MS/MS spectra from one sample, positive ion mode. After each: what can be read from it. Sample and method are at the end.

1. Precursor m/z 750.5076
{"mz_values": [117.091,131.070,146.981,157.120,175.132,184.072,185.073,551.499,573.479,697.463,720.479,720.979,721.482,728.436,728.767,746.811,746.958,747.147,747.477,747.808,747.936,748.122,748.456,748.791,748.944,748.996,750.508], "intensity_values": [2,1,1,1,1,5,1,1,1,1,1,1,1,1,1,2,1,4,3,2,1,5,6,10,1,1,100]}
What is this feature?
Tentative composition C42H73NO8P+. RT = 9.1 min

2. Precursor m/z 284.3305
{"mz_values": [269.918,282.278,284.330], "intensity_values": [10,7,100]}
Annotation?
Tentative composition C19H42N+. This scan alone may not settle the call. RT = 7.7 min

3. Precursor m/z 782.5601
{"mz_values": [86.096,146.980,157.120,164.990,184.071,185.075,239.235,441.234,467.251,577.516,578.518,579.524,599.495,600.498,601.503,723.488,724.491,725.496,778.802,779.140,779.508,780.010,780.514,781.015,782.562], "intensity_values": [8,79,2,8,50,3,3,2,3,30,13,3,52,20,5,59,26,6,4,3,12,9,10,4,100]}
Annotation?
The ion is C42H82NNaO8P+. Likely class: Glycerophospholipids. RT = 9.0 min.
Peaks:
86.096 C5H12N+
467.251 C23H41NaO6P+
723.488 C39H73NaO8P+ loss of C3H9N
782.562 precursor

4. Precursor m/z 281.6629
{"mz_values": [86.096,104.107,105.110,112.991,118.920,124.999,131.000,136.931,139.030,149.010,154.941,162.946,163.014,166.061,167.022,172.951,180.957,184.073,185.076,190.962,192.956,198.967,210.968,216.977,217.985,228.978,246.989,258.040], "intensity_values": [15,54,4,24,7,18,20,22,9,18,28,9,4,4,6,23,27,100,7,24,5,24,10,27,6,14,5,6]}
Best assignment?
Likely inorganic or metal-containing ion. This scan alone may not settle the call. RT = 7.1 min

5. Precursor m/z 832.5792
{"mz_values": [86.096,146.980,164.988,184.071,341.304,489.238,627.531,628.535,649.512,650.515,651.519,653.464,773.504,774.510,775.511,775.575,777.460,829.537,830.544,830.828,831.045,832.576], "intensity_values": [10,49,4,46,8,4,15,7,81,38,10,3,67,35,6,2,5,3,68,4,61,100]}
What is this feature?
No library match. Formula: undetermined. Precursor loses C3H9N to 773.504. Small ions: 86.096 C5H12N+. RT = 9.0 min

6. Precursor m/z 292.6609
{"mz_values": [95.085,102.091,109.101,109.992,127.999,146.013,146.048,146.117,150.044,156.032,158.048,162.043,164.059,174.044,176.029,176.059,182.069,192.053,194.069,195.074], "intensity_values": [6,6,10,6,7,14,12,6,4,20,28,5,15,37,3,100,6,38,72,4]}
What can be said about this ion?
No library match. Formula: undetermined. RT = 7.5 min

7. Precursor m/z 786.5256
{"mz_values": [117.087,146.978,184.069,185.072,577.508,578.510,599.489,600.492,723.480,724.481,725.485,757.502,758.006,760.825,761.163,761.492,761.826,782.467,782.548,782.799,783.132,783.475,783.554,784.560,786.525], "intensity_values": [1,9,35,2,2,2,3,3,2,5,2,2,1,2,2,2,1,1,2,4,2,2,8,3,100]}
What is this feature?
Tentative composition C42H77NO10P+. This scan alone may not settle the call. RT = 9.5 min

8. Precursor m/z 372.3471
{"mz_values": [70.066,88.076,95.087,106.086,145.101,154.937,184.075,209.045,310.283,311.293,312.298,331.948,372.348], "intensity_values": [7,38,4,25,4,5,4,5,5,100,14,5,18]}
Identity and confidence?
[M+H]+ of C22H45NO3; a weak lead is N,N-bis(2-hydroxyethyl)octadecanamide, CCCCCCCCCCCCCCCCCC(=O)N(CCO)CCO or something close to it. RT = 7.4 min.
Peaks:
70.066 C4H8N+
88.076 C4H10NO+
106.086 C4H12NO2+
311.293 C20H39O2+ loss of C2H7NO
372.348 precursor
Structure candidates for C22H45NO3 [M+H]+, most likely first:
N,N-bis(2-hydroxyethyl)octadecanamide, CCCCCCCCCCCCCCCCCC(=O)N(CCO)CCO: 0.35
2-(2-hydroxyethylamino)ethyl octadecanoate, CCCCCCCCCCCCCCCCCC(=O)OCCNCCO: 0.04
other: 0.61

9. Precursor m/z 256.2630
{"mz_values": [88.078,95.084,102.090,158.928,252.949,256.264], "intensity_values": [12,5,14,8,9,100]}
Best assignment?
Tentative composition C16H34NO+. This scan alone may not settle the call. RT = 7.7 min

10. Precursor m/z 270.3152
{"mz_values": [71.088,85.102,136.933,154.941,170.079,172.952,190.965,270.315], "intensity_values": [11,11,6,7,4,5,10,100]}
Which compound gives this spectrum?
The ion is C18H40N+. RT = 7.3 min

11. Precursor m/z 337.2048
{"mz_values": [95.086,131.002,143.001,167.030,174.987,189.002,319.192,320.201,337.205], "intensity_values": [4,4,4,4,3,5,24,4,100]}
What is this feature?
Likely formula C19H29ClN2O ([M+H]+, ion C19H30ClN2O+). This scan alone may not settle the call. RT = 8.0 min.
Peaks:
95.086 C7H11+
143.001 C5H4ClN2O+ loss of C14H26
319.192 C19H28ClN2+ loss of H2O
320.201 C19H29ClN2+•
337.205 precursor
Structure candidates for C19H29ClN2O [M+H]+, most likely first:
CN1CCN(CC(c2cccc(Cl)c2)C2(O)CCCCC2)CC1: 0.37
other: 0.63

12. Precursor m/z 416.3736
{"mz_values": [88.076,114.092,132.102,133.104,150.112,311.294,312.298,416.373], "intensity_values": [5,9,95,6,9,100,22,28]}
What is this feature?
[M+H]+ of C24H49NO4; a weak lead is CCCCCCCCCCCCCCCCCC(=O)OCCN(CCO)CCO or something close to it. RT = 7.4 min.
Peaks:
88.076 C4H10NO+
114.092 C6H12NO+
132.102 C6H14NO2+
150.112 C6H16NO3+
311.294 C20H39O2+ loss of C4H11NO2
416.373 precursor
Structure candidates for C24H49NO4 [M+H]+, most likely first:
CCCCCCCCCCCCCCCCCC(=O)OCCN(CCO)CCO: 0.62
other: 0.38

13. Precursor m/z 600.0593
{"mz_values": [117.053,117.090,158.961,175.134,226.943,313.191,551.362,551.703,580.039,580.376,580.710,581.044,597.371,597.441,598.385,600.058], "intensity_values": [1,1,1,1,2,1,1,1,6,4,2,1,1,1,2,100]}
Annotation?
Likely inorganic or metal-containing ion. This scan alone may not settle the call. RT = 9.9 min

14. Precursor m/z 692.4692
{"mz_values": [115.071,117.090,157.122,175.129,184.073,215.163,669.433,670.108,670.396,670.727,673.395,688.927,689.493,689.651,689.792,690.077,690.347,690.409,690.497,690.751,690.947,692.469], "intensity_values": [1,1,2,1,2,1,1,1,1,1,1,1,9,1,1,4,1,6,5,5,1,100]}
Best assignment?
Tentative composition C39H67NO7P+. This scan alone may not settle the call. RT = 8.6 min

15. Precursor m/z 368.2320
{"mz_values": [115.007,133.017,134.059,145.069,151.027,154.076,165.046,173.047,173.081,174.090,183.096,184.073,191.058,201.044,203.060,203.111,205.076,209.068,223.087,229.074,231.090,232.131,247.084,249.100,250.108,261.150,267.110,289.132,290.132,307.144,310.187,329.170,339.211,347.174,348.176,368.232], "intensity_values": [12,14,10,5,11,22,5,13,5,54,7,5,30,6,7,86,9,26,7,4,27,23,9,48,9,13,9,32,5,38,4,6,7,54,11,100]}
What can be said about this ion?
Reads as calcium adduct ion (CaC15H38NO6+). RT = 7.2 min

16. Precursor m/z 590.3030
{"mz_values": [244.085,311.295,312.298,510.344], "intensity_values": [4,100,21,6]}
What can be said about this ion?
Tentative composition C25H52NO10S2+. RT = 7.4 min.
Peaks:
244.085 C7H18NO6S+
311.295 C20H39O2+
510.344 C25H52NO7S+ loss of SO3
Structure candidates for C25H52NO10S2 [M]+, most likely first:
CCCCCCCCCCCCCCCCCC(=O)OCC[N+](C)(CCOS(=O)(=O)O)CCOS(=O)(=O)O (in silico): 0.16
other: 0.84

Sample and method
Species: Mus musculus
Instrument: impact
Preparation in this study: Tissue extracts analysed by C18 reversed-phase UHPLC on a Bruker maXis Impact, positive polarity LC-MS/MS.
Treatment: Candida colonization
Method: C18 RP-UHPLC positive maXis Impact
Material: vagina
